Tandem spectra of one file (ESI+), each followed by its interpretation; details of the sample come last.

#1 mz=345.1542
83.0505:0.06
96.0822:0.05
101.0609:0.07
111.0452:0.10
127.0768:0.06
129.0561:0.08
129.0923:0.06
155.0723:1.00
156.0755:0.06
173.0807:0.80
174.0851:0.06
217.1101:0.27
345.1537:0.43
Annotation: The ion is C16H25O8+. Some main peaks are unassigned, so the spectrum may be mixed. Observed at 0.1 min.

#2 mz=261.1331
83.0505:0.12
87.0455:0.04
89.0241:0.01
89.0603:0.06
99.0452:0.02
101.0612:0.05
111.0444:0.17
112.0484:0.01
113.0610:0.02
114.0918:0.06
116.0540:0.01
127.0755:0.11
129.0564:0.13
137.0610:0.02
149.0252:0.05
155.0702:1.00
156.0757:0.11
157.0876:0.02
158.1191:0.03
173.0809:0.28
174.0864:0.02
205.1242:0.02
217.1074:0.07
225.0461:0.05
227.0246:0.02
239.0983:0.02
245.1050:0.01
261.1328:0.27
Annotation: Reads as magnesium adduct ion (MgC12H19N3O2+). (p = 0.65). Observed at 0.1 min.

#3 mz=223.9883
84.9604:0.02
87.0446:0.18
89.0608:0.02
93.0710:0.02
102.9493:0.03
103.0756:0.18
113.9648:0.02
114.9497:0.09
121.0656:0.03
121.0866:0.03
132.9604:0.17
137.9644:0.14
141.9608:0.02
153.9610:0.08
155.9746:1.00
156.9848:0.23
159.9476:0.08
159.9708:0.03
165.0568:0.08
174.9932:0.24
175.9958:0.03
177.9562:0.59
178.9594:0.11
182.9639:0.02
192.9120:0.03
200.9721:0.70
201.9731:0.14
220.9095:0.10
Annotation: Reads as inorganic or metal-containing ion. (p = 0.80). Observed at 0.2 min.

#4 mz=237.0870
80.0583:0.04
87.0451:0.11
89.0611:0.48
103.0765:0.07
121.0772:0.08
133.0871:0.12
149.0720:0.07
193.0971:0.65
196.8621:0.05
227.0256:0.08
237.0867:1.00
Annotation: Tentative composition C11H13N2O4+. This spectrum alone may not be enough to confirm it. (p = 0.66). Observed at 0.1 min.
Peaks: m/z 87.0451 C4H7O2+; m/z 89.0611 C4H9O2+; m/z 121.0772 C7H9N2+; m/z 149.0720 C8H9N2O+; m/z 193.0971 C10H13N2O2+; m/z 237.0867 C11H13N2O4+ (precursor)

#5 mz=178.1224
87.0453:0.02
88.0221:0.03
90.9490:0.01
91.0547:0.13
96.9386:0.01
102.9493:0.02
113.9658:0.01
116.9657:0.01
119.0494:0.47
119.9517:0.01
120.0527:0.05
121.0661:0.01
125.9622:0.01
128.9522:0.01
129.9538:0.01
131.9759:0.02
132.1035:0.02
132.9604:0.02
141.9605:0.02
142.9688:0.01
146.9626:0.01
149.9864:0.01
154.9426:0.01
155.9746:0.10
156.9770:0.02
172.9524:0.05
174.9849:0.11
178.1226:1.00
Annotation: Tentative composition C11H16NO+. (p = 0.87). Observed at 0.2 min.
Peaks: m/z 91.0547 C7H7+; m/z 119.0494 C8H7O+; m/z 178.1226 C11H16NO+ (precursor)

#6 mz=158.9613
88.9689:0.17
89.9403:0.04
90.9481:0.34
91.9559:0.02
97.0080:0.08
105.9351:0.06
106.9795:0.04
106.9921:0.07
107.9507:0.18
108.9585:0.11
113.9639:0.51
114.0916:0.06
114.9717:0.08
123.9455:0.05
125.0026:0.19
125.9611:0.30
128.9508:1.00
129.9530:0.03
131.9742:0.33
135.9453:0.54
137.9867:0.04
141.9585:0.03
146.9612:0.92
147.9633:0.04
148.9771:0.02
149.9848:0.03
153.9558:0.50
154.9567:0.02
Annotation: Reads as inorganic or metal-containing ion. (p = 0.80). Observed at 0.2 min.

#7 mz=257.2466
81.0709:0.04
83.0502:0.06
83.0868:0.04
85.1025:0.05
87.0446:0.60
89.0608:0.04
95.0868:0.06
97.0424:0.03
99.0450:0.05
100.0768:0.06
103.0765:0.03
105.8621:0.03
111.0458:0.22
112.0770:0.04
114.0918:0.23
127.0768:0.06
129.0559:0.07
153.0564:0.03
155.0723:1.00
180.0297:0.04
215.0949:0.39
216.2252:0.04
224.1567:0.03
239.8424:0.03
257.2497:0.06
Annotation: By mass alone: 87.0446 C4H7O2+. Observed at 0.1 min.

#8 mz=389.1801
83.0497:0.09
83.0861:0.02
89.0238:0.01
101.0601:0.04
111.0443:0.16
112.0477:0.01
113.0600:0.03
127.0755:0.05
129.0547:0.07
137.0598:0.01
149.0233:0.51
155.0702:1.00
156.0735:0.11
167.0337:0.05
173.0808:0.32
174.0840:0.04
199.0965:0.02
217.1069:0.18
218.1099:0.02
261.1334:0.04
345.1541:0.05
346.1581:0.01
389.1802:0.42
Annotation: [M+H]+ of C18H28O9; best candidate, uncertain: 1,4,7,14,17-pentaoxacyclotricosane-8,13,18,23-tetrone, O=C1CCCCC(=O)OCCOC(=O)CCCCC(=O)OCCOCCO1. (p = 0.65). Observed at 0.1 min.
Peaks: m/z 83.0497 C5H7O+; m/z 111.0443 C6H7O2+; m/z 127.0755 C7H11O2+; m/z 129.0547 C6H9O3+; m/z 149.0233 C8H5O3+; m/z 167.0337 C8H7O4+; m/z 173.0808 C8H13O4+; m/z 217.1069 C10H17O5+; m/z 261.1334 C12H21O6+; m/z 345.1541 C16H25O8+; m/z 389.1802 C18H29O9+ (precursor)
Ranked candidates for C18H28O9 [M+H]+: 1,4,7,14,17-pentaoxacyclotricosane-8,13,18,23-tetrone, O=C1CCCCC(=O)OCCOC(=O)CCCCC(=O)OCCOCCO1, p=65%; not listed, p=35%

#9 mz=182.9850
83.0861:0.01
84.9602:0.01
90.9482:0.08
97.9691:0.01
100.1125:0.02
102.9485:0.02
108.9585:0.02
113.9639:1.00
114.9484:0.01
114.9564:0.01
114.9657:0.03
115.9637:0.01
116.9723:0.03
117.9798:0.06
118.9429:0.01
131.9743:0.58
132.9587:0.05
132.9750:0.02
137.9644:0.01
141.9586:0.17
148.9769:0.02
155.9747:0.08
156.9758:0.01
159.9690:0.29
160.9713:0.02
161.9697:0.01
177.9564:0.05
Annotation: Reads as inorganic or metal-containing ion. (p = 0.80). Observed at 0.2 min.

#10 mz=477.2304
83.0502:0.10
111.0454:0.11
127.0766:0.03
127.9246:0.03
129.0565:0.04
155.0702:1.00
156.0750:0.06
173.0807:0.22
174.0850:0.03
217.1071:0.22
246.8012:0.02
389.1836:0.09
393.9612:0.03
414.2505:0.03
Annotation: C22H37O11+; most likely C22H36O11 as [M+H]+. No structure assigned. (p = 0.77). Observed at 0.1 min.
Peaks: m/z 83.0502 C5H7O+; m/z 111.0454 C6H7O2+; m/z 173.0807 C8H13O4+; m/z 217.1071 C10H17O5+; m/z 389.1836 C18H29O9+
Ranked candidates for C22H36O11 [M+H]+: O=C1CCCCC(=O)OCCOCCOC(=O)CCCCC(=O)OCCOCCOCCO1 (in silico), p=20%; not listed, p=80%

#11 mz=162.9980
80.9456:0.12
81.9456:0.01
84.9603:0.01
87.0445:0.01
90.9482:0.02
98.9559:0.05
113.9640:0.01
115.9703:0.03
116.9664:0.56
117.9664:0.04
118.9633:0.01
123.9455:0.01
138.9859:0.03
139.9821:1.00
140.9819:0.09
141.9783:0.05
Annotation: Reads as inorganic or metal-containing ion. (p = 0.80). Observed at 0.2 min.

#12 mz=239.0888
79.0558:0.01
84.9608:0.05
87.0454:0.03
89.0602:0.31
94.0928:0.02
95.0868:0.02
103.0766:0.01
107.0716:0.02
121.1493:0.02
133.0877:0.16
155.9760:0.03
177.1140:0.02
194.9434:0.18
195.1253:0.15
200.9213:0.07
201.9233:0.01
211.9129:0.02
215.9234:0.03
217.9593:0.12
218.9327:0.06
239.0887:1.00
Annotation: The ion is C10H16NaO5+. Another ion of the same compound would help confirm this. Observed at 0.2 min.

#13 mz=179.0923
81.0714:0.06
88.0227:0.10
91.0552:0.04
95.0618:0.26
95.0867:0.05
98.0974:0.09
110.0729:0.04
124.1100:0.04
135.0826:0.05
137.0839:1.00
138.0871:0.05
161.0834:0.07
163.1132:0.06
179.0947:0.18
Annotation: The ion is C8H11N4O+. Observed at 0.1 min.

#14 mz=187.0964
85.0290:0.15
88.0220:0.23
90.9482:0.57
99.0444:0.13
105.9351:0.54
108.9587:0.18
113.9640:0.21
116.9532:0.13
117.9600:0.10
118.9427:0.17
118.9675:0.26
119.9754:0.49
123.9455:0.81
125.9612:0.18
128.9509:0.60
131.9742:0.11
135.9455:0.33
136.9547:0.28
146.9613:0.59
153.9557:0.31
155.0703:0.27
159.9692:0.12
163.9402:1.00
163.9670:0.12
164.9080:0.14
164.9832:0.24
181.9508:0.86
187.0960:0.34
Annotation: Reads as inorganic or metal-containing ion. This scan alone may not settle the call. (p = 0.78). Observed at 0.2 min.

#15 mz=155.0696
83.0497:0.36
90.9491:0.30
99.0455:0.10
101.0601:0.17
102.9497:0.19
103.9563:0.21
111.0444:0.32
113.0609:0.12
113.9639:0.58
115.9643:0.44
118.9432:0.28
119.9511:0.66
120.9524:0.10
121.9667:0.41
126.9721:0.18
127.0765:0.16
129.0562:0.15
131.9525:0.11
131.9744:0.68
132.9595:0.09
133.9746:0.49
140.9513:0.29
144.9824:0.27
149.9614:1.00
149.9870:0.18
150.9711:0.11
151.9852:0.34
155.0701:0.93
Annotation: Tentative composition C8H11O3+. This scan alone may not settle the call. Some main peaks are unassigned, so the spectrum may be mixed. Observed at 0.1 min.

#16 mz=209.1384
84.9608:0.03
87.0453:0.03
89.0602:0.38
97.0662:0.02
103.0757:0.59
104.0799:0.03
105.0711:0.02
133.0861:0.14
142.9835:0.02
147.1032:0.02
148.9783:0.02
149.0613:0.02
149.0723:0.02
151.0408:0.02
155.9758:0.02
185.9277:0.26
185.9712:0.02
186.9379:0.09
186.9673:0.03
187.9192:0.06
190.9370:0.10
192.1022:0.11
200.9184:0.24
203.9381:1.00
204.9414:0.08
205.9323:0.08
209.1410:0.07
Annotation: The ion is C9H21O5+. Some main peaks are unassigned, so the spectrum may be mixed. Observed at 0.2 min.

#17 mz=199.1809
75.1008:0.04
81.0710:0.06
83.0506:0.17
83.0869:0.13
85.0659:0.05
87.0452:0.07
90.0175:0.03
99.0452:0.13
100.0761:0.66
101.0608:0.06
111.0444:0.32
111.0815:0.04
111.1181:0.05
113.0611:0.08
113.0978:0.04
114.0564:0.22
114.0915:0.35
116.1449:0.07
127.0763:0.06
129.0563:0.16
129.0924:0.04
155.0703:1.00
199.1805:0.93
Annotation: Tentative composition C11H23N2O+. This scan alone may not settle the call. Observed at 0.1 min.

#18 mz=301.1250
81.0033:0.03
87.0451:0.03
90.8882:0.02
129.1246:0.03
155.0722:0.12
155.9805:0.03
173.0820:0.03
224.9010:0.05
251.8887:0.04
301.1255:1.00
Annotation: Tentative composition C12H22NaO7+. This scan alone may not settle the call. Observed at 0.2 min.

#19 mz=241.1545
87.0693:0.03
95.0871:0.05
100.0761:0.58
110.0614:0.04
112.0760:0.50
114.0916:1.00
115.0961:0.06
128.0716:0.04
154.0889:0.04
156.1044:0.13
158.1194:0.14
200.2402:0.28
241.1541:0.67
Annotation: C12H21N2O3+; most likely C12H20N2O3 as [M+H]+. No structure assigned. (p = 0.86). Observed at 0.1 min.
Peaks: m/z 95.0871 C7H11+; m/z 100.0761 C5H10NO+; m/z 112.0760 C6H10NO+; m/z 114.0916 C6H12NO+; m/z 128.0716 C6H10NO2+; m/z 241.1541 C12H21N2O3+ (precursor)

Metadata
Source: Homo sapiens
Mass spectrometer: Q Exactive
Study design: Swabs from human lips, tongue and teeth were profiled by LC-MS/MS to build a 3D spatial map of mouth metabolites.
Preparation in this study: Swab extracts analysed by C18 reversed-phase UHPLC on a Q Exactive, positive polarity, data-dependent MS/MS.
Material: mouth swab
Method: C18 RP-UHPLC, Q Exactive, positive mode
Dataset: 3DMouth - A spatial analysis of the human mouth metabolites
